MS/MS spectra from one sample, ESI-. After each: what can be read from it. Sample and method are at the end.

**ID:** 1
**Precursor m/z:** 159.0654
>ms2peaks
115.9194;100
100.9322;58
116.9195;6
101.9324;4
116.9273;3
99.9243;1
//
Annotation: Likely inorganic or metal-containing ion. Confidence 0.80. The spectrum may be mixed. RT 24.4 min. Collision energy 21.5.

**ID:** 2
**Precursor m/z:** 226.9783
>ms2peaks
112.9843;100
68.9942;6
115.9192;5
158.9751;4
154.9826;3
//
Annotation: Likely inorganic or metal-containing ion. This scan alone may not settle the call. Confidence 0.78. RT 24.4 min. Collision energy 21.5.

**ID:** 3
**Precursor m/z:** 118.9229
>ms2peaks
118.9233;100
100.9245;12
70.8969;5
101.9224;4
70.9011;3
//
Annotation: Likely inorganic or metal-containing ion. Confidence 0.80. The spectrum may be mixed. RT 24.4 min. Collision energy 21.5.

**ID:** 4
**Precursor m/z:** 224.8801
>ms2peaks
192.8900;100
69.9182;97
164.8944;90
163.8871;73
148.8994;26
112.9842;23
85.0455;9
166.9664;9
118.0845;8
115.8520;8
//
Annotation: Likely inorganic or metal-containing ion. Confidence 0.80. RT 24.4 min. Collision energy 21.5.

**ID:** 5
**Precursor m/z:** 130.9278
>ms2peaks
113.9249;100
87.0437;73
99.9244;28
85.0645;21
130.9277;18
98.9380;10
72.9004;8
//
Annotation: Likely inorganic or metal-containing ion. Confidence 0.80. The spectrum may be mixed. RT 24.4 min. Collision energy 21.5.

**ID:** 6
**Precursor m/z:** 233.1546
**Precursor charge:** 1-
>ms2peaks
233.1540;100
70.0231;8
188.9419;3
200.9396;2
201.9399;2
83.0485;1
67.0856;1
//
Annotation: Likely inorganic or metal-containing ion. This scan alone may not settle the call. Confidence 0.78. RT 24.4 min. Collision energy 21.5.

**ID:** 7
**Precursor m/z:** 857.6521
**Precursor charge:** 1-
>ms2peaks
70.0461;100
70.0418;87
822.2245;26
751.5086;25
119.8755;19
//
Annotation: Tentative composition C52H89O9-. This scan alone may not settle the call. Much of the strong signal is not assigned to this ion. RT 24.4 min. Collision energy 21.5.

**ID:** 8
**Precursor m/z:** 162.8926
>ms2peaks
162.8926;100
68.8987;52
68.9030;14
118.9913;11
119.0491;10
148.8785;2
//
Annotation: Likely inorganic or metal-containing ion. Confidence 0.80. The spectrum may be mixed. RT 24.4 min. Collision energy 21.5.

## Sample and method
Organism or sample type: Solanum lycopersicum
Instrument: Thermo Q Exactive Plus Orbitrap
Material: roots
Strain: Moneymaker
Treatment: control (no waterlogging)
Extract: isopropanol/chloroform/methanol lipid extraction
Method: C30 reversed phase, negative mode
Sample: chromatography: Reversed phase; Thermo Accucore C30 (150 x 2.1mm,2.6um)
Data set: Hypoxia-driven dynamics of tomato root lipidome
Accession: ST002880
